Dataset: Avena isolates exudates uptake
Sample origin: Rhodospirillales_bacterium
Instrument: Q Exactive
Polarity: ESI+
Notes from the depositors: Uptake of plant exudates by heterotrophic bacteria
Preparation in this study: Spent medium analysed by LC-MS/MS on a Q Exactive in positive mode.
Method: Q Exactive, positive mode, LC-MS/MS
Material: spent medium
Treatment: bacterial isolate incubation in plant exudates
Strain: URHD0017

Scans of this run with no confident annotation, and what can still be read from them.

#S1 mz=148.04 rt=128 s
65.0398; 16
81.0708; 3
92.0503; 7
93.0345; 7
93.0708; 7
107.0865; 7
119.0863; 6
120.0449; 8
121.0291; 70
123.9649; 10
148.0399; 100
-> Fragments with one fitting formula: 93.0345 C6H5O+, 92.0503 C6H6N+.

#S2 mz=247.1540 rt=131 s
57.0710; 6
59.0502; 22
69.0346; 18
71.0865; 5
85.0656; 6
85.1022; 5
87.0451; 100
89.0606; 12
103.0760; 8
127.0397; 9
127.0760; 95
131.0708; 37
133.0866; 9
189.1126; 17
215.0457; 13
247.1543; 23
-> Fragments with one fitting formula: 133.0866 C6H13O3+, 131.0708 C6H11O3+, 127.0760 C7H11O2+, 103.0760 C5H11O2+, 89.0606 C4H9O2+, 87.0451 C4H7O2+, 85.0656 C5H9O+.

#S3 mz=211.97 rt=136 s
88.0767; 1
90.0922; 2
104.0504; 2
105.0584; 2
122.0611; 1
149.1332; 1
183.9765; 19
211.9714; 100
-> Not annotated.

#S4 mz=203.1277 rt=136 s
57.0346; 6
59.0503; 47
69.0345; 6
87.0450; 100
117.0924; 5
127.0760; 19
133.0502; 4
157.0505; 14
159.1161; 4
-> Fragments with one fitting formula: 127.0760 C7H11O2+, 87.0450 C4H7O2+.

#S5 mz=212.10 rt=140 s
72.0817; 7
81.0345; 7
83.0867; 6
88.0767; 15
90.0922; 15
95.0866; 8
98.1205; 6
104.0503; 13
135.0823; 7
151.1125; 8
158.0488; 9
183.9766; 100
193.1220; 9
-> Fragments with one fitting formula: 151.1125 C10H15O+, 90.0922 C4H12NO+, 88.0767 C4H10NO+, 72.0817 C4H10N+.

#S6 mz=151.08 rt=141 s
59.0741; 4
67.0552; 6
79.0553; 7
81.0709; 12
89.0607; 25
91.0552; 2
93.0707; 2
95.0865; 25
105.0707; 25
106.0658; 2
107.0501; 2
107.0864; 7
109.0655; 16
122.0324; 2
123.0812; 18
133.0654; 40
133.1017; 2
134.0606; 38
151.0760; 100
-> Fragments with one fitting formula: 89.0607 C4H9O2+. Often a marker: 89.0607 (polyethylene glycol unit); isomers are possible.

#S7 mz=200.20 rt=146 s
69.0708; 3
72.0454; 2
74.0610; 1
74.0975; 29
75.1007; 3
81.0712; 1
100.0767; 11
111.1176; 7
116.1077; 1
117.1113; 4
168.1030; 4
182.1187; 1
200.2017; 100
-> Fragments with one fitting formula: 116.1077 C6H14NO+, 111.1176 C8H15+, 100.0767 C5H10NO+, 72.0454 C3H6NO+, 69.0708 C5H9+.

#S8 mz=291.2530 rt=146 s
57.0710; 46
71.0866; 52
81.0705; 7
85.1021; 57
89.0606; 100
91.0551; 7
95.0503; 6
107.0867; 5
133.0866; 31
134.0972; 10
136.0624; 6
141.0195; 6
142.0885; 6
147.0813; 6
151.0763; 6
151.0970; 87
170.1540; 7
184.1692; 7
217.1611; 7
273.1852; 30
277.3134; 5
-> Fragments with one fitting formula: 133.0866 C6H13O3+, 91.0551 C7H7+, 89.0606 C4H9O2+, 85.1021 C6H13+, 81.0705 C6H9+. Often a marker: 133.0866 (polyethylene glycol unit), 89.0606 (polyethylene glycol unit); isomers are possible.

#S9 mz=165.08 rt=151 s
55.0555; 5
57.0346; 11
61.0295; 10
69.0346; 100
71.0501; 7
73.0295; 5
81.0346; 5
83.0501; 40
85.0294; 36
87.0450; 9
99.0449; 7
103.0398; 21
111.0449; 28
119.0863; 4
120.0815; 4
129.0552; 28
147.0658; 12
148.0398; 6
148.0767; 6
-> Fragments with one fitting formula: 111.0449 C6H7O2+, 99.0449 C5H7O2+, 71.0501 C4H7O+.

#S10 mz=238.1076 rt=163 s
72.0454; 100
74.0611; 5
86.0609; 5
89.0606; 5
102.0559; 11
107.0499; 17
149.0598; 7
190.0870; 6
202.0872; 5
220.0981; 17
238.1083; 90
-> Fragments with one fitting formula: 107.0499 C7H7O+, 102.0559 C4H8NO2+, 89.0606 C4H9O2+.

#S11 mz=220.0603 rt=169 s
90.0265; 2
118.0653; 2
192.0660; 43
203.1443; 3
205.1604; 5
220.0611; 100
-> Unknown.

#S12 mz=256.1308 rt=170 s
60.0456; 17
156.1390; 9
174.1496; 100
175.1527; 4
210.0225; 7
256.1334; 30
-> Fragments with one fitting formula: 174.1496 C9H20NO2+, 156.1390 C9H18NO+.

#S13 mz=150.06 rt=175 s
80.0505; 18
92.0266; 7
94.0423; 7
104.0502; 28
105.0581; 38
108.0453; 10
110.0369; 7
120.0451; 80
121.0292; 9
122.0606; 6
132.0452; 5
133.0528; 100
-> Not annotated.

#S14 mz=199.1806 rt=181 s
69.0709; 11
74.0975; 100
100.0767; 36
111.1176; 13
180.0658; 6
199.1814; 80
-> Fragments with one fitting formula: 111.1176 C8H15+, 100.0767 C5H10NO+.

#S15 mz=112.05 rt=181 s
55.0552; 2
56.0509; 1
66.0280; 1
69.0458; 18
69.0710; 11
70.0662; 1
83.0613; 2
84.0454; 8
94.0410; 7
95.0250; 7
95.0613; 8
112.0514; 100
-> Fragments with one fitting formula: 95.0250 C4H3N2O+, 84.0454 C4H6NO+. Often a marker: 84.0454 (glutamate or glutamine fragment); isomers are possible.
